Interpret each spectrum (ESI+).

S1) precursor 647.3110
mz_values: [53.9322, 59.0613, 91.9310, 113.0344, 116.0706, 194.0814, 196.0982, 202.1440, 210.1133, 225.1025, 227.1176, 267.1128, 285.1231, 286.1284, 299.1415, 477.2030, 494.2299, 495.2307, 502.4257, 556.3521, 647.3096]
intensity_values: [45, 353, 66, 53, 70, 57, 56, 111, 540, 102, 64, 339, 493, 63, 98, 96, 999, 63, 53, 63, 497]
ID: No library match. No formula scored well. Fragments with one fitting formula: 116.0706 C5H10NO2+, 113.0344 C4H5N2O2+, 59.0613 C2H7N2+. It comes off at 1.8 min.

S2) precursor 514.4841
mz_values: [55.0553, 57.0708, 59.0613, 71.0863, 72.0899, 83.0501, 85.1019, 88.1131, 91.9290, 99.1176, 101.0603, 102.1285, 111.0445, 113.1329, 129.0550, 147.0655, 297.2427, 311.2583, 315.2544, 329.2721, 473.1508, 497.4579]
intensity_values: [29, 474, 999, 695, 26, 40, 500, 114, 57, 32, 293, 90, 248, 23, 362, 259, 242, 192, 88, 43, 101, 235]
ion: [null, "C4H9+", null, "C5H11+", null, "C5H7O+", "C6H13+", null, null, null, "C5H9O2+", null, "C6H7O2+", null, "C6H9O3+", "C6H11O4+", null, null, "C18H35O4+", "C19H37O4+", null, "C31H61O4+ loss of NH3"]
ID: C31H64NO4+; most likely C31H60O4 as [M+NH4]+. No structure assigned. Likely class: Fatty Acyls. Confidence 0.97. It comes off at 1.9 min.
Possible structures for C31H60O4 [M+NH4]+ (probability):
- 1-O-dodecyl 6-O-tridecyl hexanedioate, CCCCCCCCCCCCCOC(=O)CCCCC(=O)OCCCCCCCCCCCC (11%)
- CC(C)CCCCCCCCCCOC(=O)CCCCC(=O)OCCCCCCCCCC(C)C (in silico) (4%)
- none of these (85%)

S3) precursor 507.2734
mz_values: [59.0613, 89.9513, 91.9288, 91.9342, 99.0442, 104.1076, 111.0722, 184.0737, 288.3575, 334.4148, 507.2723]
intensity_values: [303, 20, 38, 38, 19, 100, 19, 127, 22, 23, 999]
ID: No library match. No formula scored well. Fragments with one fitting formula: 104.1076 C5H14NO+, 59.0613 C2H7N2+. Often a marker: 104.1076 (choline); isomers are possible. It comes off at 3.6 min.

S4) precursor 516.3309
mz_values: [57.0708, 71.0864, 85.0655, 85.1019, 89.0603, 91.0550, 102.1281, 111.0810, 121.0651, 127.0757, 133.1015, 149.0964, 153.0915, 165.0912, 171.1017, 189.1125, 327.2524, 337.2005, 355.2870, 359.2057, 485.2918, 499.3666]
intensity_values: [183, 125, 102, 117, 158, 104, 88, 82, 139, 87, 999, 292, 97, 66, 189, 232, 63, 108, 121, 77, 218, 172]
ion: ["C4H9+", "C5H11+", "C5H9O+", "C6H13+", null, "C7H7+", null, "C7H11O+", "C8H9O+", "C7H11O2+", "C10H13+", "C10H13O+", "C9H13O2+", "C10H13O2+", "C9H15O3+", "C9H17O4+", "C19H35O4+", "C19H29O5+", "C21H39O4+", null, "C29H41O6+ loss of CH5N", null]
ID: Tentative composition C30H46NO6+. Confidence 0.52. It comes off at 3.7 min.
Possible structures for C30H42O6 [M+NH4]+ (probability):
- CCCCc1ccc(C2OC(CCC)C3OC(c4ccc(CCC)cc4)OC(C(O)CO)C3O2)cc1 (in silico) (7%)
- CCCCc1ccc(C2OC(C(O)CO)C3OC(c4ccc(CCC)cc4)OC(CCC)C3O2)cc1 (in silico) (4%)
- none of these (89%)

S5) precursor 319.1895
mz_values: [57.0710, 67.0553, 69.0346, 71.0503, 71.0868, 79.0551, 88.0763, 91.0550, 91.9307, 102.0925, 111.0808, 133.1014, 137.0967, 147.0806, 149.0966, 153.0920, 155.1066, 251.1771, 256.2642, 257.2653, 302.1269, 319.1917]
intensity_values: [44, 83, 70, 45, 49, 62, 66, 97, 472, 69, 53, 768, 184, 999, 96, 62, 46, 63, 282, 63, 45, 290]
ion: ["C4H9+", "C5H7+", "C4H5O+", "C4H7O+", "C5H11+", "C6H7+", null, "C7H7+", null, null, "C7H11O+", "C10H13+", "C9H13O+", "C10H11O+", "C10H13O+", "C9H13O2+", "C9H15O2+", null, null, null, null, "C19H27O4+ (precursor)"]
ID: Tentative composition C19H27O4+. This ion alone may not settle the call. Confidence 0.90. It comes off at 3.7 min.

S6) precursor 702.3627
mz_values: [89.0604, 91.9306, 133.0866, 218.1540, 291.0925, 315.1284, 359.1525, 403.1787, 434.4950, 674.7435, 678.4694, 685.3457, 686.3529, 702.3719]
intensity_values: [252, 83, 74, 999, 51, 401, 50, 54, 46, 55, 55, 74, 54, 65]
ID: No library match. Formula candidates: C41H52NO9+ (score 0.08, explains 79%). Fragments with one fitting formula: 89.0604 C4H9O2+. Often a marker: 89.0604 (polyethylene glycol unit); isomers are possible. It comes off at 3.8 min.

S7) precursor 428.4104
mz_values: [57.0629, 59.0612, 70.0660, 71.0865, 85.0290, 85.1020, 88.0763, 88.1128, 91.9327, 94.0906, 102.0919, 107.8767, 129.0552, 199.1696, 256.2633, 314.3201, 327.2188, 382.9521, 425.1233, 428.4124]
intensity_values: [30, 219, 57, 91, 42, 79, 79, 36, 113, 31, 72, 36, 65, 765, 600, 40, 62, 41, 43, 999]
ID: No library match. Formula candidates: C26H54NO3+ (score 0.71, explains 66%). Top candidate: [M+H]+ of C26H53NO3. Under C26H54NO3+: main product ions: 256.2633 C16H34NO+, 199.1696 C12H23O2+, 129.0552 C6H9O3+, 102.0919 C5H12NO+, 88.1128 C5H14N+, 88.0763 C4H10NO+, 85.1020 C6H13+, 85.0290 C4H5O2+, 71.0865 C5H11+, 70.0660 C4H8N+. It comes off at 5.9 min.

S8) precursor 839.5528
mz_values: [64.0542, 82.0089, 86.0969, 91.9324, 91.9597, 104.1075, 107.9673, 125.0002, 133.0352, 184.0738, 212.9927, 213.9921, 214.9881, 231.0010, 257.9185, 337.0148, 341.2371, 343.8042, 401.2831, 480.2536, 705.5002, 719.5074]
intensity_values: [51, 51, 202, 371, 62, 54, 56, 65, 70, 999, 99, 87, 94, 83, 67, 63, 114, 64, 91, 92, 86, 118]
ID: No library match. No formula scored well. Fragments with one fitting formula: 104.1075 C5H14NO+, 86.0969 C5H12N+. It comes off at 6.7 min.

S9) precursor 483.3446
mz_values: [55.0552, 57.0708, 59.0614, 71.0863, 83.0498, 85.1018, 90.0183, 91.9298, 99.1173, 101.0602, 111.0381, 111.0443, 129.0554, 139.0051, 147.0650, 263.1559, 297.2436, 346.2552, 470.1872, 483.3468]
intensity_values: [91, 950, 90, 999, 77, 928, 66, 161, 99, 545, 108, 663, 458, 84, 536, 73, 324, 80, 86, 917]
ion: ["C4H7+", "C4H9+", null, "C5H11+", "C5H7O+", "C6H13+", null, null, "C7H15+", "C5H9O2+", null, "C6H7O2+", "C6H9O3+", null, "C6H11O4+", null, null, null, null, "C29H48NaO4+ (precursor)"]
ID: C29H48NaO4+; most likely C29H48O4 as [M+Na]+. No structure assigned. Likely class: Benzene and substituted derivatives. This ion alone may not settle the call. Confidence 0.85. It comes off at 9.3 min.

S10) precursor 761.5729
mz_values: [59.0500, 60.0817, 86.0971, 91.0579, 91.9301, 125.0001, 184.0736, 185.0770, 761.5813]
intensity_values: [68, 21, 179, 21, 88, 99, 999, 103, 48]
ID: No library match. No formula scored well. Fragments with one fitting formula: 86.0971 C5H12N+, 59.0500 C3H7O+. It comes off at 12.1 min.

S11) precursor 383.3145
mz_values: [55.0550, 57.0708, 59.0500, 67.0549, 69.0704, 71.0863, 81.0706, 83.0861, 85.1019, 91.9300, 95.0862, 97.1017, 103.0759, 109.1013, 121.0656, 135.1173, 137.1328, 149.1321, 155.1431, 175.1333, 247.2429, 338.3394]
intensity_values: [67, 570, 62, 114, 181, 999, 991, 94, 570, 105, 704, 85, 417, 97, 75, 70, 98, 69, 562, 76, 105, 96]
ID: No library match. Formula candidates: C23H43O4+ (score 0.75, explains 93%). Under C23H43O4+: fragment formulas: 247.2429 C18H31+, 175.1333 C9H19O3+, 155.1431 C10H19O+, 149.1321 C11H17+, 137.1328 C10H17+, 135.1173 C10H15+, 121.0656 C8H9O+, 109.1013 C8H13+, 103.0759 C5H11O2+, 97.1017 C7H13+, 95.0862 C7H11+, 85.1019 C6H13+, 83.0861 C6H11+, 81.0706 C6H9+, 71.0863 C5H11+, 69.0704 C5H9+, 67.0549 C5H7+, 59.0500 C3H7O+, 57.0708 C4H9+, 55.0550 C4H7+. It comes off at 12.4 min.

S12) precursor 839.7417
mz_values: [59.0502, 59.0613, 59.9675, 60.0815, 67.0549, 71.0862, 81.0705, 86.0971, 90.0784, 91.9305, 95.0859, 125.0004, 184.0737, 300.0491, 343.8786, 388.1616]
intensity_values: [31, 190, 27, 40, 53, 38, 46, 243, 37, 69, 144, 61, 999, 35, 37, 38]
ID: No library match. No formula scored well. Fragments with one fitting formula: 95.0859 C7H11+, 86.0971 C5H12N+, 67.0549 C5H7+, 59.0613 C2H7N2+. It comes off at 16.5 min.

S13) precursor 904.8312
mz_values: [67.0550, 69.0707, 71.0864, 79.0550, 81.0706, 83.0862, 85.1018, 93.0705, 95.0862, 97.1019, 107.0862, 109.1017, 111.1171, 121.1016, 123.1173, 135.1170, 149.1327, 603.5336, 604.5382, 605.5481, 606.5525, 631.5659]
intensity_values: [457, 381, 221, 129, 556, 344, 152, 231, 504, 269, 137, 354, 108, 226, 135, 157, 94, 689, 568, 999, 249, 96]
ion: ["C5H7+", "C5H9+", "C5H11+", "C6H7+", "C6H9+", "C6H11+", "C6H13+", "C7H9+", "C7H11+", "C7H13+", "C8H11+", "C8H13+", "C8H15+", "C9H13+", "C9H15+", "C10H15+", "C11H17+", "C39H71O4+", null, null, null, "C41H75O4+"]
ID: Composition C57H110NO6+; not identified further. Likely class: Glycerolipids. Confidence 1.00. It comes off at 17.2 min.

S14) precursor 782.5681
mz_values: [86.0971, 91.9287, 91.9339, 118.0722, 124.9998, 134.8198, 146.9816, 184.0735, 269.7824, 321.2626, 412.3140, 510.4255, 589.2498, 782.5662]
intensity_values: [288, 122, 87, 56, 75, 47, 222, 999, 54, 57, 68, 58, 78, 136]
ion: ["C5H12N+", null, null, null, null, null, "C2H5NaO4P+", null, null, "C17H37O5+", null, null, null, "C42H82NNaO8P+ (precursor)"]
ID: Tentative composition C42H82NNaO8P+. A better scan would help confirm this. Confidence 0.60. It comes off at 18.1 min.

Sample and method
Sample origin: Homo sapiens
Instrument: Q-Exactive
Study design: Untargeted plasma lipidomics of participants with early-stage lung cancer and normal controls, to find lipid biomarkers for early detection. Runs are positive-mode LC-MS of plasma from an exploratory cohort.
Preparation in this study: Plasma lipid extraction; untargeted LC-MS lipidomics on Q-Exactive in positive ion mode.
Method: positive mode LC-MS, Q-Exactive
Clinical group: early-stage lung cancer
Material: plasma
Project: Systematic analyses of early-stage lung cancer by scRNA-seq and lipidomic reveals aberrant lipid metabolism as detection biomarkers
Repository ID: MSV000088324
